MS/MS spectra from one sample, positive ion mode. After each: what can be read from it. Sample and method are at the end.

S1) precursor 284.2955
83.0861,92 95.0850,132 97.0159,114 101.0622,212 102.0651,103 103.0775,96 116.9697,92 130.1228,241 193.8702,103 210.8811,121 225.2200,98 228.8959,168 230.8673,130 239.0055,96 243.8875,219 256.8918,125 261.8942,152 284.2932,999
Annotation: Best ion formula, uncertain: C18H38NO+. RT = 10.7 min

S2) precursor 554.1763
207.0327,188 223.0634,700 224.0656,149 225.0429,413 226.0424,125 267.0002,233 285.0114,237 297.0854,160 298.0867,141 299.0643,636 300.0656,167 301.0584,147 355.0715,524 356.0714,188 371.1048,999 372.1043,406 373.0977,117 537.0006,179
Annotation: Reads as siloxane background ion. RT = 10.6 min

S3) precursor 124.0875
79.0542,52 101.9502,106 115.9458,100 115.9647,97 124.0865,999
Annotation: Best ion formula, uncertain: C6H10N3+. A better scan would help confirm this. RT = 10.9 min

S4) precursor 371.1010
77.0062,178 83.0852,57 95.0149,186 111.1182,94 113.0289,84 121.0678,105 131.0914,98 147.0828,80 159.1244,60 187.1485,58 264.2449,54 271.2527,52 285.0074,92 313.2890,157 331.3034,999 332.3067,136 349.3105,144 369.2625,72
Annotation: By mass alone: 83.0852 C6H11+. No formula scored well. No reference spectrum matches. RT = 11.2 min

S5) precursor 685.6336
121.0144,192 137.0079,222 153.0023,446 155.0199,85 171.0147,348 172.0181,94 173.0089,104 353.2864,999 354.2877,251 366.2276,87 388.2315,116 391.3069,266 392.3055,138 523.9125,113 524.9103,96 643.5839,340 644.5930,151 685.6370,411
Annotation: Losses from the precursor: C3H6 to 643.5839. By mass alone: 173.0089 C6H5O6+. No formula scored well. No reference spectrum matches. RT = 11.2 min

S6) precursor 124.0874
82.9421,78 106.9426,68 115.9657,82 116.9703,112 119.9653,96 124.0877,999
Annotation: Best ion formula, uncertain: C6H10N3+. A better scan would help confirm this. RT = 10.9 min

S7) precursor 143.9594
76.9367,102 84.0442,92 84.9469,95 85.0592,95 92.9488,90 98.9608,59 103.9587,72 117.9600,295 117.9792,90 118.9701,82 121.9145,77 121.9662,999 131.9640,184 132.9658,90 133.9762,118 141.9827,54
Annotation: Reads as inorganic or metal-containing ion. RT = 11.0 min

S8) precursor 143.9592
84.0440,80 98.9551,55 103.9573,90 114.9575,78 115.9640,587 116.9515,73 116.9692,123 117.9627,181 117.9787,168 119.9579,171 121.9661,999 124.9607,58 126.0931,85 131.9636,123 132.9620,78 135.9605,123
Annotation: Reads as inorganic or metal-containing ion. RT = 10.8 min

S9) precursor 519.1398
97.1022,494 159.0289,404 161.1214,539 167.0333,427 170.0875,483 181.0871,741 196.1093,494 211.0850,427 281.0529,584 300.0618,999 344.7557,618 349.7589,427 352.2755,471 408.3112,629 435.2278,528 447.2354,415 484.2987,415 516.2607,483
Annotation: Reads as siloxane background ion. A better scan would help confirm this. RT = 10.7 min

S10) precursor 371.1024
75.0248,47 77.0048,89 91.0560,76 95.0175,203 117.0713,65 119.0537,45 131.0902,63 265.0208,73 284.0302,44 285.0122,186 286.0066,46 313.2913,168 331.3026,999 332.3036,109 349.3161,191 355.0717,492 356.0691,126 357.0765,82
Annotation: Best ion formula, uncertain: C20H20O5P+. Possibly formed in the source. Some main peaks are unassigned, so the spectrum may be mixed. RT = 10.6 min

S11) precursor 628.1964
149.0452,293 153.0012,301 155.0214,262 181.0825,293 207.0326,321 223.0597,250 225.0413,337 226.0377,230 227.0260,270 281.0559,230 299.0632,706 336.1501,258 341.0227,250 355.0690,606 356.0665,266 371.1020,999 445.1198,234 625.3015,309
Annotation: Reads as siloxane background ion. A better scan would help confirm this. RT = 11.3 min

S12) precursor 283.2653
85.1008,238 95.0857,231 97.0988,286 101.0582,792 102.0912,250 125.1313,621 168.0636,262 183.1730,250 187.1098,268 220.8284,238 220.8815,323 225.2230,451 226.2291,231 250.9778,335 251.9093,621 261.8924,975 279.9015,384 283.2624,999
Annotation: By mass alone: 95.0857 C7H11+. No formula scored well. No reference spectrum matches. RT = 10.8 min

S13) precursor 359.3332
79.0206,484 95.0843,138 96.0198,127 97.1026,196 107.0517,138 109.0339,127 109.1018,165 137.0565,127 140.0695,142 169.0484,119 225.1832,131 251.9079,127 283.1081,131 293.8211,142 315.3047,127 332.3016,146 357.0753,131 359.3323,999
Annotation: By mass alone: 109.1018 C8H13+. No formula scored well. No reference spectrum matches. RT = 11.0 min

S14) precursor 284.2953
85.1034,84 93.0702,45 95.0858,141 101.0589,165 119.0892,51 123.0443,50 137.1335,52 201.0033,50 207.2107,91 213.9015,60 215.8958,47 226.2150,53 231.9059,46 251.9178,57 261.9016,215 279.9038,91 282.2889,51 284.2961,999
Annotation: Best ion formula, uncertain: C18H38NO+. RT = 10.7 min

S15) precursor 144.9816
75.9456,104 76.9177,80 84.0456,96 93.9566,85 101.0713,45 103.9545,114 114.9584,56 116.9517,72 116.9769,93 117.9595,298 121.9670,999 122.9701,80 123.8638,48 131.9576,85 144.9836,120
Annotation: Reads as inorganic or metal-containing ion. RT = 11.1 min

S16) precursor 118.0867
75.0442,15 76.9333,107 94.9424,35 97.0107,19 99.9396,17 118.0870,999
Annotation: Composition C5H12NO2+; not identified further. A better scan would help confirm this. RT = 10.8 min

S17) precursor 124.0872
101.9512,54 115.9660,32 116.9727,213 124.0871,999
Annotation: Best ion formula, uncertain: C6H10N3+. A better scan would help confirm this. RT = 10.8 min

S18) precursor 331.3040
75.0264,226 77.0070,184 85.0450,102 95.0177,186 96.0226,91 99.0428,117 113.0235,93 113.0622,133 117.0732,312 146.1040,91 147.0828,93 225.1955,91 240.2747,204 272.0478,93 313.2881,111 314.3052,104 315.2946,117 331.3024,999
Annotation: By mass alone: 113.0235 C5H5O3+. No formula scored well. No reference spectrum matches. RT = 10.8 min

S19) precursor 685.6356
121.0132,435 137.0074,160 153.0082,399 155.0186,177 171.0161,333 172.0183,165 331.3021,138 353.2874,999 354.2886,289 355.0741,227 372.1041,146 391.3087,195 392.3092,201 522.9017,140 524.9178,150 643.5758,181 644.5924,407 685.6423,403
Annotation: No formula scored well. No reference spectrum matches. RT = 11.2 min

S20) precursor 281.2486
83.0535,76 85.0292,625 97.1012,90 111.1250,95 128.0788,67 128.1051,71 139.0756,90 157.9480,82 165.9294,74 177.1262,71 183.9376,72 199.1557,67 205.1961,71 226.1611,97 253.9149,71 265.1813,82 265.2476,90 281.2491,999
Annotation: Best ion formula, uncertain: C18H33O2+. A better scan would help confirm this. RT = 10.6 min

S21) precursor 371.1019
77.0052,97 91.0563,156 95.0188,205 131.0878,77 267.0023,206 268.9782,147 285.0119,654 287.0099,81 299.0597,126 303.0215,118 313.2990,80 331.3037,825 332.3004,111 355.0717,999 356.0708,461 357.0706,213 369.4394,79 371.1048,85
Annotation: Reads as siloxane background ion. RT = 10.7 min

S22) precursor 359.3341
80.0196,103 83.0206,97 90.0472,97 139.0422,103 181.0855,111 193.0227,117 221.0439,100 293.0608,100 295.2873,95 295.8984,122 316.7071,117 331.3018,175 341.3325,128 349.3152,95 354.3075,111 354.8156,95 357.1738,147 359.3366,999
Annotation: Losses from the precursor: C2H4 to 331.3018. No formula scored well. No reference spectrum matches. RT = 11.0 min

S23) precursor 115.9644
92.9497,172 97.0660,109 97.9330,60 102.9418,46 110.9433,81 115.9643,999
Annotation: Reads as inorganic or metal-containing ion. RT = 10.7 min

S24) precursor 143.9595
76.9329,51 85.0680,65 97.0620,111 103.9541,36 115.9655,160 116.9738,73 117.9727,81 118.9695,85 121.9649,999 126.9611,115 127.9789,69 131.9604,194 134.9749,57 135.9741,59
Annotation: Reads as inorganic or metal-containing ion. RT = 10.9 min

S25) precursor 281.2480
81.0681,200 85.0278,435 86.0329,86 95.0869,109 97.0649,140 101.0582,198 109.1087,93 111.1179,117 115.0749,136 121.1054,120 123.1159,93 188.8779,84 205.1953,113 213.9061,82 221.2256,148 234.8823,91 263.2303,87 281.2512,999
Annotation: By mass alone: 97.0649 C6H9O+, 85.0278 C4H5O2+. No formula scored well. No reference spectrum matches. RT = 10.6 min

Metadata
MS platform: maXis 4G
Study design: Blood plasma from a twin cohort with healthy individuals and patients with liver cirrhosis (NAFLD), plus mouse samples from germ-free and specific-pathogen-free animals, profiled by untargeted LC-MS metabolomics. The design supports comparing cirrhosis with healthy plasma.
Sample: run type: blank
Project: Nobel twin study blood plasma
